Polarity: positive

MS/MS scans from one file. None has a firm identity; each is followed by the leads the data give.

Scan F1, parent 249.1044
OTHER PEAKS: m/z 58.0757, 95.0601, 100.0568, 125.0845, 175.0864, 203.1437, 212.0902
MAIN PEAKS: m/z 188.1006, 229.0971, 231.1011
Losses from the precursor: HF to 229.0971. Small ions: 95.0601 C5H7N2+. No confident formula. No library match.

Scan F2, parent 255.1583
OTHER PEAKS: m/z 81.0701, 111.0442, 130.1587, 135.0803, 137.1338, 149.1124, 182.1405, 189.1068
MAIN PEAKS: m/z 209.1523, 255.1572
Losses from the precursor: CH2O2 to 209.1523. Small ions: 135.0803 C9H11O+, 111.0442 C6H7O2+, 81.0701 C6H9+. No confident formula. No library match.

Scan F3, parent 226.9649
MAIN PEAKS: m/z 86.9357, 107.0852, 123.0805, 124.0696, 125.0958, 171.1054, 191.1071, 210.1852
No confident formula. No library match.

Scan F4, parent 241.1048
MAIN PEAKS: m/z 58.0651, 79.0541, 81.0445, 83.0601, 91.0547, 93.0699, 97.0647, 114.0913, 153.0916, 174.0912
Small ions: 97.0647 C6H9O+, 91.0547 C7H7+, 83.0601 C4H7N2+, 81.0445 C4H5N2+, 79.0541 C6H7+, 58.0651 C3H8N+. Commonly read as 91.0547 (benzyl or tropylium), though other structures fit. No confident formula. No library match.

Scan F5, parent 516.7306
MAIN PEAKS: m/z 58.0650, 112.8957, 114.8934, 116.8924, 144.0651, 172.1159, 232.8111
Reads as inorganic or metal-containing ion. Confidence 0.65.

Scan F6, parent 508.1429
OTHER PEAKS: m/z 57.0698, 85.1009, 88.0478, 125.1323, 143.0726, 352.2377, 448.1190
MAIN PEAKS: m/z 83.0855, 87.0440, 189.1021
Small ions: 125.1323 C9H17+, 87.0440 C4H7O2+, 85.1009 C6H13+, 83.0855 C6H11+, 57.0698 C4H9+. No confident formula. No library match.

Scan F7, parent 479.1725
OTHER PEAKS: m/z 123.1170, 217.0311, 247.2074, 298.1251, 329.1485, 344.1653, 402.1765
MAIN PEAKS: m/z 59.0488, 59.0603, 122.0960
Small ions: 123.1170 C9H15+, 122.0960 C8H12N+, 59.0603 C2H7N2+, 59.0488 C3H7O+. No confident formula. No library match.

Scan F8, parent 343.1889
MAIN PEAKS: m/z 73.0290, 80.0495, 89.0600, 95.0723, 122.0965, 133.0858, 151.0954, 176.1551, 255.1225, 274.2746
Small ions: 133.0858 C6H13O3+, 122.0965 C8H12N+, 89.0600 C4H9O2+, 80.0495 C5H6N+, 73.0290 C3H5O2+. Commonly read as 133.0858 (polyethylene glycol unit), 89.0600 (polyethylene glycol unit), though other structures fit. No confident formula. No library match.

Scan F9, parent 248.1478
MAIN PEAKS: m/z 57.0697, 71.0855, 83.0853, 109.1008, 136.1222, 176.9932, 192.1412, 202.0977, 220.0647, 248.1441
Small ions: 109.1008 C8H13+, 83.0853 C6H11+, 71.0855 C5H11+, 57.0697 C4H9+. No confident formula. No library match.

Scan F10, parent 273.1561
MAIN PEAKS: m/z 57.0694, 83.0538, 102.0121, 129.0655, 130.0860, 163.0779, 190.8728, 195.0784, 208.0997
Small ions: 129.0655 C5H9N2O2+, 57.0694 C4H9+. No confident formula. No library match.

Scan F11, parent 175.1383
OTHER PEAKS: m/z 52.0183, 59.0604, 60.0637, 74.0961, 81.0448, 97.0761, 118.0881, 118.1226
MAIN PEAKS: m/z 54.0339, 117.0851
No confident formula. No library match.

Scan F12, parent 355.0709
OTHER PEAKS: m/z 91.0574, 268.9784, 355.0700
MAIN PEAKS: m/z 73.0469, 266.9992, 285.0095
Reads as siloxane background ion. Confidence 0.95.

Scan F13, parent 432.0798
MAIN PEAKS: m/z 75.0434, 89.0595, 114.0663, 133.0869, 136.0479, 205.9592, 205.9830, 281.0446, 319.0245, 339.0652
Small ions: 114.0663 C4H8N3O+, 89.0595 C4H9O2+, 75.0434 C3H7O2+. Commonly read as 89.0595 (polyethylene glycol unit), though other structures fit. No confident formula. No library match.

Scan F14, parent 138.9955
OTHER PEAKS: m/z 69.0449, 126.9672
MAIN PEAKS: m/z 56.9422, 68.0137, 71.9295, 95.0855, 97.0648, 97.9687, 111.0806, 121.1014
No confident formula. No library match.

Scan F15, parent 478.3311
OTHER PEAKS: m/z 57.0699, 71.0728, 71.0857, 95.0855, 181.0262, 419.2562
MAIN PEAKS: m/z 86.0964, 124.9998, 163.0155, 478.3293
Probably LPC 16:0, C24H50NO7P, as [M+H-H2O]+. Confidence 0.81.
Peaks: 478.3293 = C24H49NO6P+ (precursor) | 419.2562 = C21H40O6P+ | 181.0262 = C5H10O5P+ | 163.0155 = C5H8O4P+ | 124.9998 = C2H6O4P+ | 95.0855 = C7H11+ | 86.0964 = C5H12N+ | 71.0857 = C5H11+ | 57.0699 = C4H9+

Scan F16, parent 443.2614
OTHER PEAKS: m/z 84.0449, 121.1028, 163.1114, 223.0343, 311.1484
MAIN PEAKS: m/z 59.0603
Small ions: 84.0449 C4H6NO+, 59.0603 C2H7N2+. Tentative formulas, best first: C19H35N6O6+, score 0.12. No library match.

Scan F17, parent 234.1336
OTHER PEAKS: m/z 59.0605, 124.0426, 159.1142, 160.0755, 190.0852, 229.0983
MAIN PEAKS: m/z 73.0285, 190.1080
Tentative formulas, best first: C10H20NO5+, score 0.60. If right, neutral C10H19NO5, [M+H]+. Under C10H20NO5+: assigned ions: 190.1080 C8H16NO4+, 73.0285 C3H5O2+. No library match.

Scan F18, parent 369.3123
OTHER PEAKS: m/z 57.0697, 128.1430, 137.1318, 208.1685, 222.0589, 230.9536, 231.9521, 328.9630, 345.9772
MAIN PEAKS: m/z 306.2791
Tentative composition C21H41N2O3+. Confidence 0.70.
Peaks: 306.2791 = C20H36NO+ | 137.1318 = C10H17+ | 128.1430 = C8H18N+ | 57.0697 = C4H9+

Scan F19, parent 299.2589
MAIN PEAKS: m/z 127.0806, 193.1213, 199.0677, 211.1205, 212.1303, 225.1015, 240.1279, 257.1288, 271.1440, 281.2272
No confident formula. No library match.

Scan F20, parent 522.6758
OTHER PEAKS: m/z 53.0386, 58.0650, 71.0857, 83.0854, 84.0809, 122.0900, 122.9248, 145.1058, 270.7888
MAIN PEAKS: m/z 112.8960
Small ions: 71.0857 C5H11+, 53.0386 C4H5+. No confident formula. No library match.

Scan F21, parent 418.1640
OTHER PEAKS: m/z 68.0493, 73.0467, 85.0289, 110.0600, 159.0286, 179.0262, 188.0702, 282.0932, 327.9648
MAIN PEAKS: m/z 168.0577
Likely formula C19H28ClNO7 ([M+H]+, ion C19H29ClNO7+). Confidence 0.77.
Peaks: 188.0702 = C11H10NO2+ | 179.0262 = C10H8ClO+ | 168.0577 = C9H11ClN+ | 159.0286 = C6H7O5+ | 110.0600 = C6H8NO+ | 85.0289 = C4H5O2+ | 68.0493 = C4H6N+
Possible structures for C19H28ClNO7 [M+H]+ (probability): CC(NC(C)(C)C)C(OC1OC(C(=O)O)C(O)C(O)C1O)c1cccc(Cl)c1 0.44 | CC(C(O)c1cccc(Cl)c1)N(C1OC(C(=O)O)C(O)C(O)C1O)C(C)(C)C 0.11 | none of these 0.45

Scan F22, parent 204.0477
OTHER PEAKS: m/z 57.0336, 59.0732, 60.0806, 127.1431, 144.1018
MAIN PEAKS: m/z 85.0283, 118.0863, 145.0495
No confident formula. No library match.

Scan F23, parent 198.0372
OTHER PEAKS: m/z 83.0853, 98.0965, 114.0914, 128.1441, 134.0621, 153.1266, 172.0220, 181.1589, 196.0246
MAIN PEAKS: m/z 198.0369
No confident formula. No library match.

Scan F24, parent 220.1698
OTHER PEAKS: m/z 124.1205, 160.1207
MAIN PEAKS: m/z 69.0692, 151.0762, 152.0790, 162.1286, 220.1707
Likely formula C14H21NO ([M+H]+, ion C14H22NO+). Confidence 0.73.
Peaks: 220.1707 = C14H22NO+ (precursor) | 162.1286 = C11H16N+ | 69.0692 = C5H9+

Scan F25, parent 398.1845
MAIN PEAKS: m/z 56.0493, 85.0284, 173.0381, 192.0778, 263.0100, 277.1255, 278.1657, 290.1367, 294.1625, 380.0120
Small ions: 85.0284 C4H5O2+, 56.0493 C3H6N+. No confident formula. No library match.

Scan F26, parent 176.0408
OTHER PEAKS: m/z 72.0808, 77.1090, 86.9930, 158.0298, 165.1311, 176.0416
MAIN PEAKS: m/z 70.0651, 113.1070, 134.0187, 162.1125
No confident formula. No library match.

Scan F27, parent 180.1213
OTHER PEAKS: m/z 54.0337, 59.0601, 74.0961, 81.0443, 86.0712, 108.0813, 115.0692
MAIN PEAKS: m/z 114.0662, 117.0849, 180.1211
Small ions: 86.0712 C3H8N3+, 74.0961 C4H12N+, 59.0601 C2H7N2+. No confident formula. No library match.

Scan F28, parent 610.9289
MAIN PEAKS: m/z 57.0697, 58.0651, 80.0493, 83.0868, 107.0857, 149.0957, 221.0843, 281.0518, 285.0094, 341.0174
Small ions: 107.0857 C8H11+, 80.0493 C5H6N+, 58.0651 C3H8N+, 57.0697 C4H9+. No confident formula. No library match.

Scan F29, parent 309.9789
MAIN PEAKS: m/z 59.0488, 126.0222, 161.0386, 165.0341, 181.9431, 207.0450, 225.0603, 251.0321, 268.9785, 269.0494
Small ions: 59.0488 C3H7O+. No confident formula. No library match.

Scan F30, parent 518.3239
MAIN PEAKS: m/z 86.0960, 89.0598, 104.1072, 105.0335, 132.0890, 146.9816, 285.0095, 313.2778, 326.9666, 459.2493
Tentatively the lipid LPC 16:0 (C24H50NO7P, [M+Na]+). Confidence 0.58.
Peaks: 459.2493 = C21H41NaO7P+ | 146.9816 = C2H5NaO4P+ | 105.0335 = C7H5O+ | 104.1072 = C5H14NO+ | 86.0960 = C5H12N+

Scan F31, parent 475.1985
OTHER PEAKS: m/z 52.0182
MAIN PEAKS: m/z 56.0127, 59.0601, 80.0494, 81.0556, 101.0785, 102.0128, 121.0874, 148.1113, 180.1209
Small ions: 148.1113 C10H14N+, 80.0494 C5H6N+, 59.0601 C2H7N2+, 56.0127 C2H2NO+, 52.0182 C3H2N+. No confident formula. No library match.

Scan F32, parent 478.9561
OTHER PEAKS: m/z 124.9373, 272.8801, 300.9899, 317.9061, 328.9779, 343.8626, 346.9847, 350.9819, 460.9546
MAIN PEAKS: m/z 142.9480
Reads as inorganic or metal-containing ion. Confidence 0.65.

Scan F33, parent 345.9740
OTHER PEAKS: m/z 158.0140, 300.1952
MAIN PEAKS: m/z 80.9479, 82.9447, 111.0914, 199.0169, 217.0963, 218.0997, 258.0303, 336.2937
Small ions: 111.0914 C6H11N2+. No confident formula. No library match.

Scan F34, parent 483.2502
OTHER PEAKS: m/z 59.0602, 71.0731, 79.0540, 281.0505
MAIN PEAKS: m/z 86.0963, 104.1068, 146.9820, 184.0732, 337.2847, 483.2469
Small ions: 104.1068 C5H14NO+, 86.0963 C5H12N+, 79.0540 C6H7+, 59.0602 C2H7N2+. Commonly read as 104.1068 (choline), though other structures fit. No confident formula. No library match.
